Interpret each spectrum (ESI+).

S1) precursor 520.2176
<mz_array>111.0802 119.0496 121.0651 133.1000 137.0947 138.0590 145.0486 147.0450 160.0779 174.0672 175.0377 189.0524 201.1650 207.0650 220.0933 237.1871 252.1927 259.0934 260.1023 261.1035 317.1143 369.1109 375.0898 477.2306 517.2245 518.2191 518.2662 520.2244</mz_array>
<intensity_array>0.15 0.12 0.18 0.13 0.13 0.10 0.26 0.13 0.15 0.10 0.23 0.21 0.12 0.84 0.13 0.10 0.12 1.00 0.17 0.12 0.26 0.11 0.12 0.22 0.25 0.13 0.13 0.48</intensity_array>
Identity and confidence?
The ion is C26H34NO10+. A better scan would help confirm this. RT 2.3 min.

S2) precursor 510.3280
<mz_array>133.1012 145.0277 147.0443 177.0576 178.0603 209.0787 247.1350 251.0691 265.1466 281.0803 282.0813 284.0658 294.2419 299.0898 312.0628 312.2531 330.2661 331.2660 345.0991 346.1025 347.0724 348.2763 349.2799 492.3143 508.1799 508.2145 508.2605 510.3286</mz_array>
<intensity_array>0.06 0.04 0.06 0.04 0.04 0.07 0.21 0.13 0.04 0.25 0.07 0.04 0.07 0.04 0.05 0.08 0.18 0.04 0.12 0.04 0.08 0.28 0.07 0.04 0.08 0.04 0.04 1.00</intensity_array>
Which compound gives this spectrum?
The ion is C24H48NO10+. A better scan would help confirm this. RT 2.3 min.

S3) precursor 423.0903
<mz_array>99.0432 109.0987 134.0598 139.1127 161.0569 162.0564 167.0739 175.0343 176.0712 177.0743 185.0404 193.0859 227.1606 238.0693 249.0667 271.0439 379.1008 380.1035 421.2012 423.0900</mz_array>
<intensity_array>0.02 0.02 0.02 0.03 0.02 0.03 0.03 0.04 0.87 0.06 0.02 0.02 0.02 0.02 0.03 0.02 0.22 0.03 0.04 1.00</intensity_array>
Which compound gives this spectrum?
Ion formula probably C17H20NaO11+. RT 2.3 min.

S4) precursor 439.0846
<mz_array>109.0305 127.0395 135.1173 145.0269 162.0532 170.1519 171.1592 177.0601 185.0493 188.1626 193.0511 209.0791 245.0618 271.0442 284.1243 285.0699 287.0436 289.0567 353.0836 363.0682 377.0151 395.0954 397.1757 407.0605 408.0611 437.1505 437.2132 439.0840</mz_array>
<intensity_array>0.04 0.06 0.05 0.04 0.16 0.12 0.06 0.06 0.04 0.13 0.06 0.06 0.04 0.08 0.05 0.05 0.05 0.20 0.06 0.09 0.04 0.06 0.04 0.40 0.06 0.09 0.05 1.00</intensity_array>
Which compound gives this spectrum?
Ion formula probably C17H20NaO12+. A better scan would help confirm this. RT 2.3 min.

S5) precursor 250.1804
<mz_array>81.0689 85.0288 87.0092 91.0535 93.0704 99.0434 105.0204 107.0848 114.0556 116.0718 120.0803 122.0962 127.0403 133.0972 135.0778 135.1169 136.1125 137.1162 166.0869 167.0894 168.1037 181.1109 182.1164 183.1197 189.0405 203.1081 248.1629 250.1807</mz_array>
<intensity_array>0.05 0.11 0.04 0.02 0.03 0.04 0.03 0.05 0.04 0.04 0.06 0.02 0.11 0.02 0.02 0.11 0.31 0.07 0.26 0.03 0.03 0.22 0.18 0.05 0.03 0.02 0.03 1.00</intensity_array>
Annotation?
By mass alone: 166.0869 C9H12NO2+, 136.1125 C9H14N+, 135.1169 C10H15+, 122.0962 C8H12N+, 120.0803 C8H10N+, 114.0556 C5H8NO2+, 107.0848 C8H11+, 93.0704 C7H9+, 91.0535 C7H7+, 85.0288 C4H5O2+. RT 2.4 min.

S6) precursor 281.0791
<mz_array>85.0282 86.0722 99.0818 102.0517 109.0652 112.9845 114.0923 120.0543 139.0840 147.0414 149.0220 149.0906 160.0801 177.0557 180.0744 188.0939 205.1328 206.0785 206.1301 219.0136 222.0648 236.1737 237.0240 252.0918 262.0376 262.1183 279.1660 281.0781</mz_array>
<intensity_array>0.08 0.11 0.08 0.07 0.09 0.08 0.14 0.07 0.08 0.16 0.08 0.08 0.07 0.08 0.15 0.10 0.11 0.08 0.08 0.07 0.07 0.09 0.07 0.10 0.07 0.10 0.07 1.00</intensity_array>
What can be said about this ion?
Ion formula probably C15H14NaO4+. A better scan would help confirm this. RT 2.5 min.

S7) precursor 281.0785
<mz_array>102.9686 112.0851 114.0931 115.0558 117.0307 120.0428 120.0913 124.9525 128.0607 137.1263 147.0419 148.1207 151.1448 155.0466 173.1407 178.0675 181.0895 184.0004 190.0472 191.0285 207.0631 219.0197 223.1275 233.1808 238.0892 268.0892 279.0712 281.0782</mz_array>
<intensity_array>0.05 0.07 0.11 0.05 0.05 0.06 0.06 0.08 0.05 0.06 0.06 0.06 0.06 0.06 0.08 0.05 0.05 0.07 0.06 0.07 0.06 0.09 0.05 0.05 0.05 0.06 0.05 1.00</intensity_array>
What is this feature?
Ion formula probably C15H14NaO4+. A better scan would help confirm this. RT 2.5 min.

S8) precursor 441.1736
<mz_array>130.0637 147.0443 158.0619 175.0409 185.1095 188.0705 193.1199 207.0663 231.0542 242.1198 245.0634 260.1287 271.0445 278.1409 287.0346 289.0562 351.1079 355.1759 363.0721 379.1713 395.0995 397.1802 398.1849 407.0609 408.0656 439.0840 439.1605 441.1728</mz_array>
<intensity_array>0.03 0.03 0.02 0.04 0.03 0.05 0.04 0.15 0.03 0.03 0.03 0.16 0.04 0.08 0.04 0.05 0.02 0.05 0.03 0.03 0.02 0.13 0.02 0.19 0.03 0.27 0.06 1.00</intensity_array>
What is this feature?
Ion formula probably C19H30NaO10+. A better scan would help confirm this. RT 2.5 min.

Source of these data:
Source: Citrus sinensis
Mass spectrometer: maXis 4G
Preparation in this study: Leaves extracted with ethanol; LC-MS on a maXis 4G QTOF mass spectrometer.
Method: maXis 4G LC-MS
Material: leaf
Extract: ethanol
Dataset: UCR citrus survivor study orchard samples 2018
